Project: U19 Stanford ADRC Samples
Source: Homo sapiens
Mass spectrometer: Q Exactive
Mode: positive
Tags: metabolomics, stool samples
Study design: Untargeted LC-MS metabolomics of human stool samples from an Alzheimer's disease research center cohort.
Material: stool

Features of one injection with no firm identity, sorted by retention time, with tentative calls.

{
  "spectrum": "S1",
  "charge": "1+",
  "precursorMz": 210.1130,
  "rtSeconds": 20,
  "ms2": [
  {"mz": 55.0548, "ab": 234, "ann": "C4H7+"},
  {"mz": 59.0496, "ab": 32, "ann": "C3H7O+"},
  {"mz": 71.0495, "ab": 65, "ann": "C4H7O+"},
  {"mz": 81.0337, "ab": 24, "ann": "C5H5O+"},
  {"mz": 82.0653, "ab": 64, "ann": "C5H8N+"},
  {"mz": 83.0493, "ab": 74, "ann": "C5H7O+"},
  {"mz": 86.0965, "ab": 21, "ann": "C5H12N+"},
  {"mz": 87.0442, "ab": 63, "ann": "C4H7O2+"},
  {"mz": 96.0444, "ab": 116, "ann": "C5H6NO+"},
  {"mz": 101.0598, "ab": 429, "ann": "C5H9O2+"},
  {"mz": 102.0632, "ab": 48},
  {"mz": 109.0762, "ab": 258},
  {"mz": 110.0602, "ab": 379, "ann": "C6H8NO+"},
  {"mz": 111.0636, "ab": 21},
  {"mz": 114.0916, "ab": 62, "ann": "C6H12NO+ (C5H4O2 lost)"},
  {"mz": 123.0680, "ab": 22},
  {"mz": 125.0712, "ab": 145},
  {"mz": 126.0553, "ab": 27, "ann": "C6H8NO2+ (C5H8O lost)"},
  {"mz": 164.1072, "ab": 104, "ann": "C10H14NO+ (CH2O2 lost)"},
  {"mz": 165.1142, "ab": 30},
  {"mz": 166.0866, "ab": 37, "ann": "C9H12NO2+ (C2H4O lost)"},
  {"mz": 192.0660, "ab": 23},
  {"mz": 192.1023, "ab": 31, "ann": "C11H14NO2+ (H2O lost)"},
  {"mz": 192.1245, "ab": 21},
  {"mz": 193.0977, "ab": 24},
  {"mz": 194.0817, "ab": 34, "ann": "C10H12NO3+ (CH4 lost)"},
  {"mz": 194.0928, "ab": 111},
  {"mz": 210.1129, "ab": 999, "ann": "C11H16NO3+ (precursor)"}
]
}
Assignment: Ion C11H16NO3+, likely [M+H]+ of C11H15NO3; structure open. Estimated probability 0.80.

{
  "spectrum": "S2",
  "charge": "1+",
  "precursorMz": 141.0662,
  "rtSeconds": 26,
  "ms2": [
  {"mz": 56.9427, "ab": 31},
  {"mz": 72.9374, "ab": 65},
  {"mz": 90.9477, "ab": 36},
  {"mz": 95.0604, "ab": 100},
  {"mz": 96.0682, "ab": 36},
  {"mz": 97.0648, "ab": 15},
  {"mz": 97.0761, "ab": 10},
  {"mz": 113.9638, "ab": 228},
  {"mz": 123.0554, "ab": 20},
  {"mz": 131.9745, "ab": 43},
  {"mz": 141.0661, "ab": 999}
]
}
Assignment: Tentative composition C6H9N2O2+.

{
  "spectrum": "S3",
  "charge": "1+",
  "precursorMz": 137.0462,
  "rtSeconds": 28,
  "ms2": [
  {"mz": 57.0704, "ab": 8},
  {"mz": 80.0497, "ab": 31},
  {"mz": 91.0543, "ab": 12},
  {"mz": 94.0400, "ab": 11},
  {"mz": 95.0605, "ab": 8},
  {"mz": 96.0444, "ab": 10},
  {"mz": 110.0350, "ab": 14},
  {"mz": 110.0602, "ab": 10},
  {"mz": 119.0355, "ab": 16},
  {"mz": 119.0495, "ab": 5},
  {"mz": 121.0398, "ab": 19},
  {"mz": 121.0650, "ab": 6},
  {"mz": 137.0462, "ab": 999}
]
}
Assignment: Ion C5H5N4O+, likely [M+H]+ of C5H4N4O; structure open.
